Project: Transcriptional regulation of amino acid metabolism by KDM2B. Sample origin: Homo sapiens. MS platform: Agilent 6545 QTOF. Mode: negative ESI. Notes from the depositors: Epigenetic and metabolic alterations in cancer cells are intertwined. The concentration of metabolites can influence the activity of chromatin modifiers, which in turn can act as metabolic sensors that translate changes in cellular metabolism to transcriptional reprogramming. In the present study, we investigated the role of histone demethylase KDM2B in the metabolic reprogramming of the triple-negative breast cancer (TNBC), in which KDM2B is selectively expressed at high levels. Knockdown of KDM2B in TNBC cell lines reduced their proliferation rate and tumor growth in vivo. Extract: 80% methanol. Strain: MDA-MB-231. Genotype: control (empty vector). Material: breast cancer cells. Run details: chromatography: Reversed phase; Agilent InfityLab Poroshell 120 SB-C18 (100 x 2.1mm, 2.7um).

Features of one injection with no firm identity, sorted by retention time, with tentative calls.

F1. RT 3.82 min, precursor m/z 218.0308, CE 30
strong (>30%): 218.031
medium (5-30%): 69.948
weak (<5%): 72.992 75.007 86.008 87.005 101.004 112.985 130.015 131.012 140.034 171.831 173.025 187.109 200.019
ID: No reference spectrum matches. Formula: undetermined. Mass differences fit H2O to 200.019.

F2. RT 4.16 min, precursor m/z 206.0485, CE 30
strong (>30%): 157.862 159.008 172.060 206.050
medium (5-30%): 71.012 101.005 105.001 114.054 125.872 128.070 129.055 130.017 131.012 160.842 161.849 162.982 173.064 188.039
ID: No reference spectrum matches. Formula: undetermined. Mass differences fit H2S to 172.060.

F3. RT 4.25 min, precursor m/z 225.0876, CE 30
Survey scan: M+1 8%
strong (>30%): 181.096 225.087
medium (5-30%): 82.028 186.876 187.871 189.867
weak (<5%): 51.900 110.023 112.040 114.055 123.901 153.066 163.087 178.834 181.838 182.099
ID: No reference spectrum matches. Candidate ion formulas, none certain: C10H13N2O4- 0.51. If right, neutral C10H14N2O4, [M-H]-. Assuming C10H13N2O4-: peaks explained: 181.096 C9H13N2O2-, 114.055 C5H8NO2-, 112.040 C5H6NO2-. Mass differences fit CO2 to 181.096.

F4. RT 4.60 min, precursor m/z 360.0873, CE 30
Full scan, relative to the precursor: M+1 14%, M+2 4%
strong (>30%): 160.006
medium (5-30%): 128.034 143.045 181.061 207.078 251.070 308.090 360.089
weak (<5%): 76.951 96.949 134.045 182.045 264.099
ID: Ion formula probably C13H18N3O7S-. Estimated probability 0.69.
Ranked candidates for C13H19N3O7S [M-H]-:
- O=C(O)CNC(=O)C1CSCCC(=O)NC(C(=O)O)CCC(=O)N1: 0.16
- C=CC(=O)NC(CCC(=O)NC(CS)C(=O)NCC(=O)O)C(=O)O (in silico): 0.08
- none of these: 0.76
Peaks:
- 128.034 C5H6NO3-
- 134.045 C4H8NO4-
- 143.045 C5H7N2O3-
- 160.006 C5H6NO3S-

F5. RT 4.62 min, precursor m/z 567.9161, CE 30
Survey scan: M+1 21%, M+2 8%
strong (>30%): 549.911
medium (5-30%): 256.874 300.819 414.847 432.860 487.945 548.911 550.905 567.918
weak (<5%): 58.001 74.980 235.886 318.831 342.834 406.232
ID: Likely inorganic or metal-containing ion. Estimated probability 0.80.

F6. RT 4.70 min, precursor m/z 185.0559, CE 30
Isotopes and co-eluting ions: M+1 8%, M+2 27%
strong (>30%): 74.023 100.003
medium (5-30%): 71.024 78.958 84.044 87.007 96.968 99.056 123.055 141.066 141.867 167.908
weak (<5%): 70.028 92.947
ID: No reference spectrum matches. Formula: undetermined. Mass differences fit C3H2O3 to 99.056.

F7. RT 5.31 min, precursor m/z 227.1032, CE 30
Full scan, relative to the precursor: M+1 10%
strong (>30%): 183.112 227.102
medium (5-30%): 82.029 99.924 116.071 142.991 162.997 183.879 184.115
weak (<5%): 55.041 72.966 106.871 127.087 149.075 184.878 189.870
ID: [M-H]- of C10H16N2O4; probably Pyroglutamylvaline, CC(C)C(NC(=O)C1CCC(=O)N1)C(=O)O or a near isomer. Likely class: Carboxylic acids and derivatives. Estimated probability 0.84.
Ranked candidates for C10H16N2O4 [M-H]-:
- Pyroglutamylvaline, CC(C)C(NC(=O)C1CCC(=O)N1)C(=O)O: 0.84
- none of these: 0.16
Peaks:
- 82.029 C4H4NO-
- 116.071 C5H10NO2-
- 127.087 C6H11N2O-
- 183.112 C9H15N2O2-
- 227.102 C10H15N2O4- precursor

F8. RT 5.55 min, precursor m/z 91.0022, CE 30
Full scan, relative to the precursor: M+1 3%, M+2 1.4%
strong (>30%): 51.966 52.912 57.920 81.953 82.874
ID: Likely inorganic or metal-containing ion. Estimated probability 0.65.

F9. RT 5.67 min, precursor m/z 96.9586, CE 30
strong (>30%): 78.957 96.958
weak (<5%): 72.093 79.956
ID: Likely inorganic or metal-containing ion. Estimated probability 0.65.

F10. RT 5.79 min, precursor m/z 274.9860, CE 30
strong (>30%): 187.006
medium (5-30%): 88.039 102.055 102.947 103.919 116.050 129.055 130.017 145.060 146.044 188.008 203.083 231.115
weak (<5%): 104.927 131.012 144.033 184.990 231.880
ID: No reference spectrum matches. Formula: undetermined.

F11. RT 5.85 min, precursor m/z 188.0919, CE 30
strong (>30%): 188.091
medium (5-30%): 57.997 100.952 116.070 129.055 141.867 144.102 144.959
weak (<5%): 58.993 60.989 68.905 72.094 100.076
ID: Ion C8H14NO4-, likely [M-H]- of C8H15NO4; structure open. Estimated probability 0.89.
Peaks:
- 100.076 C5H10NO-
- 116.070 C5H10NO2-
- 129.055 C6H9O3-
- 144.102 C7H14NO2-
- 188.091 C8H14NO4- precursor

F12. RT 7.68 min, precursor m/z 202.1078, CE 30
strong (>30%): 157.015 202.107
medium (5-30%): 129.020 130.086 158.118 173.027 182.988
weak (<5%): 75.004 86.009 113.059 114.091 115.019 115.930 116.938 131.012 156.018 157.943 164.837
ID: Ion formula C9H16NO4-; adduct and structure open.

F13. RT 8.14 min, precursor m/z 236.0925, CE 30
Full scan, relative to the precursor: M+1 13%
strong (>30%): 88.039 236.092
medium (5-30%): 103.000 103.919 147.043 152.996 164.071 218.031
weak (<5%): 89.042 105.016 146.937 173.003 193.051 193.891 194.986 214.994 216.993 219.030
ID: Ion formula probably C12H14NO4-. The call may need more than this one scan. Estimated probability 0.77.
Peaks:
- 88.039 C3H6NO2-
- 147.043 C9H7O2-
- 164.071 C9H10NO2-
- 236.092 C12H14NO4- precursor

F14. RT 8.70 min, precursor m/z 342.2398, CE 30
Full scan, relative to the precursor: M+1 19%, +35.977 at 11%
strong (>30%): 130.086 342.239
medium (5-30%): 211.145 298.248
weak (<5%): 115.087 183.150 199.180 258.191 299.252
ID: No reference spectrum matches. Candidate ion formulas, none certain: C17H32N3O4- 0.86. If right, neutral C17H33N3O4, [M-H]-. Assuming C17H32N3O4-: assigned ions: 298.248 C16H32N3O2-, 130.086 C6H12NO2-, 115.087 C5H11N2O-. Mass differences fit CO2 to 298.248.

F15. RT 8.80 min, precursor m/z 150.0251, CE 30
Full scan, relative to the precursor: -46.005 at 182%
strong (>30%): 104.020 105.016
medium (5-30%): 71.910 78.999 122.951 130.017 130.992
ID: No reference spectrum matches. Formula: undetermined. Mass differences fit HF to 130.017, CH2O2 to 104.020.

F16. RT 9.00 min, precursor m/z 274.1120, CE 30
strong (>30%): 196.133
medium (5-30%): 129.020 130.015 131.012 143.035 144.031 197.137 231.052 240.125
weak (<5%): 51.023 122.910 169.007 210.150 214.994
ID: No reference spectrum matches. Candidate ion formulas, none certain: C12H20NO4S- 0.19.

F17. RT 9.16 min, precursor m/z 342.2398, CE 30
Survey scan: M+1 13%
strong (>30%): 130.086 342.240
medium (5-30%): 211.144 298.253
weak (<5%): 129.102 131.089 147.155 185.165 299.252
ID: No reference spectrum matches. Candidate ion formulas, none certain: C17H32N3O4- 0.36.

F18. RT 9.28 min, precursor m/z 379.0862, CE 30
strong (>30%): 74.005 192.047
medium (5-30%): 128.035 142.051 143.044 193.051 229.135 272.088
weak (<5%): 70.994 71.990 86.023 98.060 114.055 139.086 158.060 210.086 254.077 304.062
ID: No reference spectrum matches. Formula: undetermined.

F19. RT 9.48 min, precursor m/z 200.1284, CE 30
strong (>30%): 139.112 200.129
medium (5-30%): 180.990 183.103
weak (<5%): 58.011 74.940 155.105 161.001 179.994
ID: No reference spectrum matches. Formula: undetermined. Mass differences fit CH3NO to 155.105.

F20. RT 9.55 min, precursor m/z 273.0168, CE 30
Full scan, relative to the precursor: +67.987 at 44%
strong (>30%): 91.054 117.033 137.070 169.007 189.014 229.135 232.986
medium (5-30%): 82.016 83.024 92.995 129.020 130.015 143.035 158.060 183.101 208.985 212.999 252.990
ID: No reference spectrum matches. Formula: undetermined.

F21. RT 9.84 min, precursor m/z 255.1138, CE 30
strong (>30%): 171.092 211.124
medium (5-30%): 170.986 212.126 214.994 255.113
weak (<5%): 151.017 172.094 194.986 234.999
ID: Ion C15H15N2O2-, likely [M-H]- of C15H16N2O2; structure open.

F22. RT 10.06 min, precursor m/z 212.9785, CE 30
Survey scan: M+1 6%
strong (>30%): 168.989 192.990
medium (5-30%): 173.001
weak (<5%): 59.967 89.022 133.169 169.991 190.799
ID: Ion formula C4F7O2-; adduct and structure open. Some main peaks are unassigned, so the spectrum may be mixed.

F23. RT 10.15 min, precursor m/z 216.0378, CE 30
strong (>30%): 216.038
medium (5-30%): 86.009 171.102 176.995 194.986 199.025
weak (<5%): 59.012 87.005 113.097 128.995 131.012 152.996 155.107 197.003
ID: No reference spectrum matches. Formula: undetermined.

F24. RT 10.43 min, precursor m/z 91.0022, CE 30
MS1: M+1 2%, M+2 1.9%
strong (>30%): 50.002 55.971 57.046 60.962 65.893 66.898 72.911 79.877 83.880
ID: Likely inorganic or metal-containing ion. Estimated probability 0.65.

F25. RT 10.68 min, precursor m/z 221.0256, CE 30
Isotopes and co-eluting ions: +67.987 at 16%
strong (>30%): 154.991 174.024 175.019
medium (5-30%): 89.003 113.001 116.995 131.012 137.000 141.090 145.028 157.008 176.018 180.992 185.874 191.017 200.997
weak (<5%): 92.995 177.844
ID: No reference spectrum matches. Formula: undetermined. Mass differences fit CH2O2 to 175.019, CH2O2 + H2O to 157.008.
